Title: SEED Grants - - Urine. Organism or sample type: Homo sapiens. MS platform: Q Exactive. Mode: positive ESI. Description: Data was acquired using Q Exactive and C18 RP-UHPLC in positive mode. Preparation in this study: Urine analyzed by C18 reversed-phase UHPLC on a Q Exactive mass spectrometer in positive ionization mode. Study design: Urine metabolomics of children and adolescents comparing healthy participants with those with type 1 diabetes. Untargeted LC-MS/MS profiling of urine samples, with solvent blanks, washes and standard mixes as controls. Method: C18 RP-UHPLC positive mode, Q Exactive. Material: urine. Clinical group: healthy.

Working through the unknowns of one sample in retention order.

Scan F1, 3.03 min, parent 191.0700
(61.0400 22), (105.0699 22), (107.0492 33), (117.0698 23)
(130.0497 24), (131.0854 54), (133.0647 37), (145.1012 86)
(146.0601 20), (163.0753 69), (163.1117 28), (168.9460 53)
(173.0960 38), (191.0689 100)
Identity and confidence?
Ion formula probably C11H11O3+.

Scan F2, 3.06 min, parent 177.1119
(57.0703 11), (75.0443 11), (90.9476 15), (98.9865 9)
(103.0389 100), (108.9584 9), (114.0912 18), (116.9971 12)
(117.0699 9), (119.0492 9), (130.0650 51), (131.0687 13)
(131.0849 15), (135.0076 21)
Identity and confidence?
Ion C8H17O4+, likely [M+H]+ of C8H16O4; structure open. Much of the strong signal is not assigned to this ion.

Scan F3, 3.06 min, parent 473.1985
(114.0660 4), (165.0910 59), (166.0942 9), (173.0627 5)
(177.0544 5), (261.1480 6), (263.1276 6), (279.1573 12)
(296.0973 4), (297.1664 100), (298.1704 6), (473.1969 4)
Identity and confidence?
Ion C20H34NaO11+, likely [M+Na]+ of C20H34O11; structure open. A better scan would help confirm this.
Peak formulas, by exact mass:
- m/z 165.0910 C10H13O2+
- m/z 177.0544 C10H9O3+
- m/z 279.1573 C14H24NaO4+ (loss of C6H10O7)
- m/z 297.1664 C14H26NaO5+ (loss of C6H8O6)
- m/z 473.1969 C20H34NaO11+ (precursor)

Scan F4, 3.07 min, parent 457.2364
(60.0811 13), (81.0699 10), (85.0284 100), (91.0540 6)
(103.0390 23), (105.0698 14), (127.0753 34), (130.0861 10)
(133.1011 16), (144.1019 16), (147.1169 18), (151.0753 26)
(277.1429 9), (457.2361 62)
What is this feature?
Ion formula probably C22H37N2O6S+.
Peak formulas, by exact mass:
- m/z 60.0811 C3H10N+
- m/z 81.0699 C6H9+
- m/z 85.0284 C4H5O2+
- m/z 91.0540 C7H7+
- m/z 103.0390 C4H7O3+
- m/z 105.0698 C8H9+
- m/z 127.0753 C7H11O2+
- m/z 130.0861 C6H12NO2+
- m/z 133.1011 C10H13+
- m/z 144.1019 C7H14NO2+
- m/z 147.1169 C11H15+
- m/z 151.0753 C9H11O2+
- m/z 277.1429 C16H21O4+ (loss of C6H16N2O2S)
- m/z 457.2361 C22H37N2O6S+ (precursor)

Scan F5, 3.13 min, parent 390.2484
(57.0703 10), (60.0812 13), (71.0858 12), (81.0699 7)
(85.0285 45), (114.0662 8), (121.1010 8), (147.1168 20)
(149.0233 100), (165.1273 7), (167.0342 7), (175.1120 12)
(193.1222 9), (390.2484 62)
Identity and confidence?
Ion C19H36NO7+, likely [M+H]+ of C19H35NO7; structure open. A better scan would help confirm this.
Peak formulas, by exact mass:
- m/z 57.0703 C4H9+
- m/z 60.0812 C3H10N+
- m/z 71.0858 C5H11+
- m/z 81.0699 C6H9+
- m/z 85.0285 C4H5O2+
- m/z 121.1010 C9H13+
- m/z 147.1168 C11H15+
- m/z 149.0233 C8H5O3+
- m/z 165.1273 C11H17O+
- m/z 167.0342 C8H7O4+
- m/z 175.1120 C12H15O+
- m/z 193.1222 C12H17O2+ (loss of C7H19NO5)
- m/z 390.2484 C19H36NO7+ (precursor)

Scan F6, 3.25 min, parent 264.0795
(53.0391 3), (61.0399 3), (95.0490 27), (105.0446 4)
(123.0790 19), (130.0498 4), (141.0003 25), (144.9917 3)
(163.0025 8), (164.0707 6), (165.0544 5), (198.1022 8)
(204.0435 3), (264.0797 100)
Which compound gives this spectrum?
[M+H]+ of C12H13N3O2S, probably N-(4,6-dimethylpyrimidin-2-yl)benzenesulfonamide, Cc1cc(C)nc(NS(=O)(=O)c2ccccc2)n1. Likely class: Benzene and substituted derivatives.
Chance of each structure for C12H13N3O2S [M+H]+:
- N-(4,6-dimethylpyrimidin-2-yl)benzenesulfonamide, Cc1cc(C)nc(NS(=O)(=O)c2ccccc2)n1, p=0.72
- none of these, p=0.28
Peak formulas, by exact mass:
- m/z 53.0391 C4H5+
- m/z 95.0490 C6H7O+ (loss of C6H7N3OS)
- m/z 105.0446 C6H5N2+ (loss of C6H9NO2S)
- m/z 123.0790 C6H9N3+•
- m/z 141.0003 C6H5O2S+ (piece *S(=O)(=O)c1ccccc1)
- m/z 164.0707 C9H10NO2+ (loss of C3H4N2S)
- m/z 198.1022 C12H12N3+ (loss of H2O2S)
- m/z 264.0797 C12H14N3O2S+ (precursor)

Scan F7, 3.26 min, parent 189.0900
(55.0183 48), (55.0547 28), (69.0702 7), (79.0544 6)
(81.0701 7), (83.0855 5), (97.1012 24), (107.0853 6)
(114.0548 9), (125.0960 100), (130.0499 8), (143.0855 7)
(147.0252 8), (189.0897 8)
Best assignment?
Ion formula probably C12H13O2+.

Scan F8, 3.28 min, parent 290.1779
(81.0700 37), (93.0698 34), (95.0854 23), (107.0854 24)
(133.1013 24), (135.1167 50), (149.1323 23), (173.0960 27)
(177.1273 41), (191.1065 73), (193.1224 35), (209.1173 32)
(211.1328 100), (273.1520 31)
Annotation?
The ion is C14H28NO3S+. A better scan would help confirm this.
Peak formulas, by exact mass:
- m/z 81.0700 C6H9+
- m/z 93.0698 C7H9+ (loss of C7H19NO3S)
- m/z 95.0854 C7H11+ (loss of C7H17NO3S)
- m/z 107.0854 C8H11+ (loss of C6H17NO3S)
- m/z 133.1013 C10H13+ (loss of C4H15NO3S)
- m/z 135.1167 C10H15+ (loss of C4H13NO3S)
- m/z 149.1323 C11H17+ (loss of C3H11NO3S)
- m/z 177.1273 C12H17O+ (loss of C2H11NO2S)
- m/z 193.1224 C12H17O2+ (loss of C2H11NOS)
- m/z 211.1328 C12H19O3+ (loss of C2H9NS)
- m/z 273.1520 C14H25O3S+ (loss of NH3)

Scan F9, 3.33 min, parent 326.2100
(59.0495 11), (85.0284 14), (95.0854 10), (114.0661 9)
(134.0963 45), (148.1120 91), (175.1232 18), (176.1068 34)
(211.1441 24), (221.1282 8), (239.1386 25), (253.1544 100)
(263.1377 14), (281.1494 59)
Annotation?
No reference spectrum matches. Formula: undetermined. Fragments with one fitting formula: 148.1120 C10H14N+, 134.0963 C9H12N+, 114.0661 C4H8N3O+, 95.0854 C7H11+, 85.0284 C4H5O2+, 59.0495 C3H7O+.

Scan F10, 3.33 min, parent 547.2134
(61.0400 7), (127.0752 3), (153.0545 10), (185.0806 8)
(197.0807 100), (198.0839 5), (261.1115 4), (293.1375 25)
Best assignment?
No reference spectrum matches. Candidate ion formulas, none certain: C23H35N2O13+, score 0.36. Fragments with one fitting formula: 153.0545 C8H9O3+.

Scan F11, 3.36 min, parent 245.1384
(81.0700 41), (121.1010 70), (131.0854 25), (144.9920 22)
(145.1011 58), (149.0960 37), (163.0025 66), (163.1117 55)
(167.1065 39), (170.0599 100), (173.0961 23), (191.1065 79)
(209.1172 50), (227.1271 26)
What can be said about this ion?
Ion C12H21O5+, likely [M+H]+ of C12H20O5; structure open.
Peak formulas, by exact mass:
- m/z 81.0700 C6H9+ (loss of C6H12O5)
- m/z 121.1010 C9H13+ (loss of C3H8O5)
- m/z 131.0854 C10H11+ (loss of C2H10O5)
- m/z 145.1011 C11H13+ (loss of CH8O5)
- m/z 149.0960 C10H13O+ (loss of C2H8O4)
- m/z 163.1117 C11H15O+ (loss of CH6O4)
- m/z 167.1065 C10H15O2+ (loss of C2H6O3)
- m/z 173.0961 C12H13O+ (loss of H8O4)
- m/z 191.1065 C12H15O2+ (loss of 3 H2O)
- m/z 209.1172 C12H17O3+ (loss of 2 H2O)
- m/z 227.1271 C12H19O4+ (loss of H2O)

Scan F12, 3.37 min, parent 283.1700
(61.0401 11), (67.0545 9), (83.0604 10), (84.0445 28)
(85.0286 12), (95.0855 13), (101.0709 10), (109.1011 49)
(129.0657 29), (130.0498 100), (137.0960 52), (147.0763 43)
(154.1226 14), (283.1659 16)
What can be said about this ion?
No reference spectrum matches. Formula: undetermined. Fragments with one fitting formula: 137.0960 C9H13O+, 109.1011 C8H13+, 95.0855 C7H11+, 85.0286 C4H5O2+, 83.0604 C4H7N2+, 67.0545 C5H7+.

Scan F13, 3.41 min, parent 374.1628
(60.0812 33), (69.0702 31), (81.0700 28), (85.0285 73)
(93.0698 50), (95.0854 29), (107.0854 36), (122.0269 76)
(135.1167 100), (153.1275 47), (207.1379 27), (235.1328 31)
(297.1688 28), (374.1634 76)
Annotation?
The ion is C17H28NO6S+. Likely class: Carboxylic acids and derivatives. A better scan would help confirm this.
Peak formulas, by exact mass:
- m/z 60.0812 C3H10N+
- m/z 69.0702 C5H9+
- m/z 81.0700 C6H9+
- m/z 85.0285 C4H5O2+
- m/z 93.0698 C7H9+
- m/z 95.0854 C7H11+
- m/z 107.0854 C8H11+
- m/z 122.0269 C3H8NO2S+
- m/z 135.1167 C10H15+
- m/z 153.1275 C10H17O+
- m/z 207.1379 C13H19O2+ (loss of C4H9NO4S)
- m/z 235.1328 C14H19O3+ (loss of C3H9NO3S)
- m/z 297.1688 C16H25O5+ (loss of CH3NOS)
- m/z 374.1634 C17H28NO6S+ (precursor)

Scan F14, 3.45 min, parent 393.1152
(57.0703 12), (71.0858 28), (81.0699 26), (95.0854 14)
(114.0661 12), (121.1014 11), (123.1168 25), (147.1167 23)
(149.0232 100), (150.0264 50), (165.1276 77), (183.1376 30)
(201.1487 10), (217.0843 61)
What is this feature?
Ion C17H22NaO9+, likely [M+Na]+ of C17H22O9; structure open.
Peak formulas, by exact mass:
- m/z 57.0703 C4H9+
- m/z 71.0858 C5H11+
- m/z 81.0699 C6H9+
- m/z 95.0854 C7H11+
- m/z 121.1014 C9H13+
- m/z 123.1168 C9H15+
- m/z 147.1167 C11H15+
- m/z 149.0232 C8H5O3+
- m/z 165.1276 C11H17O+
- m/z 183.1376 C11H19O2+
- m/z 217.0843 C11H14NaO3+ (loss of C6H8O6)

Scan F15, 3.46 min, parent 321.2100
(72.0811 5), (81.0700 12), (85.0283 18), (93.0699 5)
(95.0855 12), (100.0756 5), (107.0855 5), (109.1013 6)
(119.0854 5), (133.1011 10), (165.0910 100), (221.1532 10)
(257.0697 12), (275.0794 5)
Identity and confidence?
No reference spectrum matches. Formula: undetermined. Fragments with one fitting formula: 133.1011 C10H13+, 119.0854 C9H11+, 109.1013 C8H13+, 107.0855 C8H11+, 95.0855 C7H11+, 85.0283 C4H5O2+, 81.0700 C6H9+, 72.0811 C4H10N+.

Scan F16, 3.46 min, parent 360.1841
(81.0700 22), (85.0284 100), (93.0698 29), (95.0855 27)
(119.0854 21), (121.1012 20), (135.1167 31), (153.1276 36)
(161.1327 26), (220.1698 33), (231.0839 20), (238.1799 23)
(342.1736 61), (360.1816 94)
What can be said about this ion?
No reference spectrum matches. Candidate ion formulas, none certain: C17H30NO5S+, score 0.82. If C17H30NO5S+: main product ions: 342.1736 C17H28NO4S+, 238.1799 C14H24NO2+, 231.0839 C14H15OS+, 220.1698 C14H22NO+, 161.1327 C12H17+, 153.1276 C10H17O+, 135.1167 C10H15+, 121.1012 C9H13+, 119.0854 C9H11+, 95.0855 C7H11+, 93.0698 C7H9+, 85.0284 C4H5O2+, 81.0700 C6H9+. Losses from the precursor: H2O to 342.1736.

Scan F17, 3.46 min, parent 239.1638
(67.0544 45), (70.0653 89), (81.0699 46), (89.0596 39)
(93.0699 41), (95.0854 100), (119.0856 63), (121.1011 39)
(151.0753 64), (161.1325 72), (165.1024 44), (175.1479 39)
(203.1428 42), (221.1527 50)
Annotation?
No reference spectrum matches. Formula: undetermined. Losses from the precursor: H2O to 221.1527, 2 H2O to 203.1428, CH2O2 + H2O to 175.1479. Fragments with one fitting formula: 165.1024 C9H13N2O+, 161.1325 C12H17+, 121.1011 C9H13+, 119.0856 C9H11+, 95.0854 C7H11+, 93.0699 C7H9+, 89.0596 C4H9O2+, 81.0699 C6H9+, 67.0544 C5H7+.

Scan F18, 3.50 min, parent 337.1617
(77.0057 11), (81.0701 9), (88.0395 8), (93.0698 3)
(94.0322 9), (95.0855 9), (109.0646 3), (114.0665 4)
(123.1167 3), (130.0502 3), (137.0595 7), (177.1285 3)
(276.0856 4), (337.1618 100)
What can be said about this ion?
Ion formula probably C16H26NaO6+. This ion alone may not settle the call.
Peak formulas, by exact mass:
- m/z 81.0701 C6H9+
- m/z 93.0698 C7H9+
- m/z 95.0855 C7H11+
- m/z 109.0646 C7H9O+
- m/z 123.1167 C9H15+
- m/z 137.0595 C8H9O2+
- m/z 337.1618 C16H26NaO6+ (precursor)

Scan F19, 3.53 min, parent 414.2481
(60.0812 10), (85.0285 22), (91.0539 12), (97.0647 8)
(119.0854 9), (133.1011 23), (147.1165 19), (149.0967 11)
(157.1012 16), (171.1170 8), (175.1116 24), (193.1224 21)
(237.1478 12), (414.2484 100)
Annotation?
Ion C21H36NO7+, likely [M+H]+ of C21H35NO7; structure open.
Peak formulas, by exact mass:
- m/z 60.0812 C3H10N+
- m/z 85.0285 C4H5O2+
- m/z 91.0539 C7H7+
- m/z 97.0647 C6H9O+
- m/z 119.0854 C9H11+
- m/z 133.1011 C10H13+
- m/z 147.1165 C11H15+
- m/z 149.0967 C10H13O+
- m/z 157.1012 C12H13+
- m/z 171.1170 C13H15+
- m/z 175.1116 C12H15O+
- m/z 193.1224 C12H17O2+
- m/z 237.1478 C14H21O3+ (loss of C7H15NO4)
- m/z 414.2484 C21H36NO7+ (precursor)

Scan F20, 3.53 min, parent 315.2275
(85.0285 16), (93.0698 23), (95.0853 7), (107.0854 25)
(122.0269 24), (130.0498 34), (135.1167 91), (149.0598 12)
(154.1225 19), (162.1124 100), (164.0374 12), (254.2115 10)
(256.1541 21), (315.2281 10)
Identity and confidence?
Ion formula probably C16H31N2O4+. This ion alone may not settle the call.
Peak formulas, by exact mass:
- m/z 85.0285 C4H5O2+
- m/z 93.0698 C7H9+
- m/z 95.0853 C7H11+
- m/z 107.0854 C8H11+
- m/z 130.0498 C5H8NO3+ (loss of C11H23NO)
- m/z 135.1167 C10H15+ (loss of C6H16N2O4)
- m/z 149.0598 C9H9O2+ (loss of C7H22N2O2)
- m/z 154.1225 C9H16NO+ (loss of C7H15NO3)
- m/z 162.1124 C7H16NO3+ (loss of C9H15NO)
- m/z 254.2115 C15H28NO2+ (loss of CH3NO2)
- m/z 256.1541 C13H22NO4+ (loss of C3H9N)
- m/z 315.2281 C16H31N2O4+ (precursor)

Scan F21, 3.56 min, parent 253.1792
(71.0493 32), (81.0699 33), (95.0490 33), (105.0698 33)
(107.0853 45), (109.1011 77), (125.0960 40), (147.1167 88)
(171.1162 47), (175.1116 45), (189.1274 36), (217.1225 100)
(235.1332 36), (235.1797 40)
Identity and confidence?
Ion C15H25O3+, likely [M+H]+ of C15H24O3; structure open.
Peak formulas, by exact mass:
- m/z 71.0493 C4H7O+ (loss of C11H18O2)
- m/z 81.0699 C6H9+ (loss of C9H16O3)
- m/z 95.0490 C6H7O+ (loss of C9H18O2)
- m/z 105.0698 C8H9+ (loss of C7H16O3)
- m/z 107.0853 C8H11+ (loss of C7H14O3)
- m/z 109.1011 C8H13+ (loss of C7H12O3)
- m/z 125.0960 C8H13O+ (loss of C7H12O2)
- m/z 147.1167 C11H15+ (loss of C4H10O3)
- m/z 171.1162 C13H15+ (loss of C2H10O3)
- m/z 175.1116 C12H15O+ (loss of C3H10O2)
- m/z 189.1274 C13H17O+ (loss of C2H8O2)

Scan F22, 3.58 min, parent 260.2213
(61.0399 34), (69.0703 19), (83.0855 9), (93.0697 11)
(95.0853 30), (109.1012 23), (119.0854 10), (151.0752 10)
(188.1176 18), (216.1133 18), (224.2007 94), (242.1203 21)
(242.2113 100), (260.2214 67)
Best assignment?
Ion formula probably C14H30NO3+.
Peak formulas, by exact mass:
- m/z 69.0703 C5H9+ (loss of C9H21NO3)
- m/z 83.0855 C6H11+ (loss of C8H19NO3)
- m/z 93.0697 C7H9+ (loss of C7H21NO3)
- m/z 95.0853 C7H11+ (loss of C7H19NO3)
- m/z 109.1012 C8H13+ (loss of C6H17NO3)
- m/z 119.0854 C9H11+ (loss of C5H19NO3)
- m/z 224.2007 C14H26NO+ (loss of 2 H2O)
- m/z 242.2113 C14H28NO2+ (loss of H2O)
- m/z 260.2214 C14H30NO3+ (precursor)

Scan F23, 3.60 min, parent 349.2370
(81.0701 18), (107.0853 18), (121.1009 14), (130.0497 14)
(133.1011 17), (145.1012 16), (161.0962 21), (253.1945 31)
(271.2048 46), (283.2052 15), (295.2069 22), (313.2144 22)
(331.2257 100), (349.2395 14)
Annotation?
[M+H]+ of C21H32O4; best candidate, uncertain: Alfadolone, CC12CC(=O)C3C(CCC4CC(O)CCC43C)C1CCC2C(=O)CO. Likely class: Steroids and steroid derivatives.
Chance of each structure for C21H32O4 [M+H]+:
- Alfadolone, CC12CC(=O)C3C(CCC4CC(O)CCC43C)C1CCC2C(=O)CO, p=0.52
- CC(=O)C1(O)CCC2C3CCC4CC(O)CCC4(C)C3C(=O)CC21C, p=0.19
- CC12CCC3C(CCC4=CC(=O)CC(O)C43C)C1CCC2C(O)CO, p=0.05
- CC(=O)C1CCC2C3CCC4CC(O)C(O)CC4(C)C3C(=O)CC12C, p=0.03
- none of these, p=0.21
Peak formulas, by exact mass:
- m/z 81.0701 C6H9+
- m/z 107.0853 C8H11+
- m/z 121.1009 C9H13+
- m/z 133.1011 C10H13+
- m/z 145.1012 C11H13+
- m/z 161.0962 C11H13O+ (loss of C10H20O3)
- m/z 253.1945 C19H25+ (loss of C2H8O4)
- m/z 271.2048 C19H27O+ (loss of C2H6O3)
- m/z 283.2052 C20H27O+ (loss of CH6O3)
- m/z 331.2257 C21H31O3+ (loss of H2O)
- m/z 349.2395 C21H33O4+ (precursor)

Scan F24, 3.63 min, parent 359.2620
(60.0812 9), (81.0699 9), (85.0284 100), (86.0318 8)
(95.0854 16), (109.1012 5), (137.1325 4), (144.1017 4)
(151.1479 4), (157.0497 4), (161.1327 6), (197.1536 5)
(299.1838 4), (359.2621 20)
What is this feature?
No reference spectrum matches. Formula: undetermined. Fragments with one fitting formula: 95.0854 C7H11+, 85.0284 C4H5O2+, 81.0699 C6H9+, 60.0812 C3H10N+.

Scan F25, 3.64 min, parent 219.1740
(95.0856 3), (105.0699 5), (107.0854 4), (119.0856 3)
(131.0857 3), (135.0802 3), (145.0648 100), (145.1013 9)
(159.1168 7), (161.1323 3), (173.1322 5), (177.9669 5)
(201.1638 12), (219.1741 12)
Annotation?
The ion is C15H23O+. Much of the strong signal is not assigned to this ion.

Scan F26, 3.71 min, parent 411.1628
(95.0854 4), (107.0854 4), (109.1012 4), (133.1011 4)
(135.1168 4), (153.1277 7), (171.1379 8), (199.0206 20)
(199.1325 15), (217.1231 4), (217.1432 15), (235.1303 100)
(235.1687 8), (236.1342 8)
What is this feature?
Ion formula probably C18H28NaO9+.
Peak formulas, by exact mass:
- m/z 153.1277 C10H17O+
- m/z 171.1379 C10H19O2+
- m/z 199.0206 C6H8NaO6+
- m/z 199.1325 C11H19O3+
- m/z 217.1231 C14H17O2+ (loss of C4H11NaO7)
- m/z 217.1432 C11H21O4+ (loss of C7H7NaO5)
- m/z 235.1303 C12H20NaO3+ (loss of C6H8O6)
- m/z 235.1687 C15H23O2+ (loss of C3H5NaO7)

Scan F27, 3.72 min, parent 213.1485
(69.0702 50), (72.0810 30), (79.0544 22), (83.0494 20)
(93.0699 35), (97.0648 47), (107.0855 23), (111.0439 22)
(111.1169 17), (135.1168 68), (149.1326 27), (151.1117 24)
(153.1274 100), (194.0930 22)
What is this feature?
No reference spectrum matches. Formula: undetermined. Losses from the precursor: C2H4O2 to 153.1274, CH2O2 + H2O to 149.1326. Fragments with one fitting formula: 153.1274 C10H17O+, 151.1117 C10H15O+, 149.1326 C11H17+, 135.1168 C10H15+, 111.1169 C8H15+, 111.0439 C6H7O2+, 107.0855 C8H11+, 97.0648 C6H9O+, 93.0699 C7H9+, 83.0494 C5H7O+, 79.0544 C6H7+, 69.0702 C5H9+.

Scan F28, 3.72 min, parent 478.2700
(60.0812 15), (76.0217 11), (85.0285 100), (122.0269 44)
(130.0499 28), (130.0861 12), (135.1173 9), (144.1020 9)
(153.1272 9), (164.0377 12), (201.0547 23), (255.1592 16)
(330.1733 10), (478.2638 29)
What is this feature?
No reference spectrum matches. Formula: undetermined. Fragments with one fitting formula: 153.1272 C10H17O+, 144.1020 C7H14NO2+, 135.1173 C10H15+, 130.0861 C6H12NO2+, 130.0499 C5H8NO3+, 85.0285 C4H5O2+, 60.0812 C3H10N+.

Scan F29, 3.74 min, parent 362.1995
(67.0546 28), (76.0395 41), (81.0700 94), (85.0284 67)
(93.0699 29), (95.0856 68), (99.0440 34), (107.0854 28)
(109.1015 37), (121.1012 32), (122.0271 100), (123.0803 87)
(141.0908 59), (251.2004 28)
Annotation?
Ion formula probably C17H32NO5S+.
Peak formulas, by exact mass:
- m/z 67.0546 C5H7+
- m/z 76.0395 C2H6NO2+
- m/z 81.0700 C6H9+
- m/z 85.0284 C4H5O2+
- m/z 93.0699 C7H9+
- m/z 95.0856 C7H11+
- m/z 99.0440 C5H7O2+
- m/z 107.0854 C8H11+
- m/z 109.1015 C8H13+
- m/z 121.1012 C9H13+
- m/z 122.0271 C3H8NO2S+
- m/z 123.0803 C8H11O+
- m/z 141.0908 C8H13O2+
- m/z 251.2004 C16H27O2+ (loss of CH5NO3S)
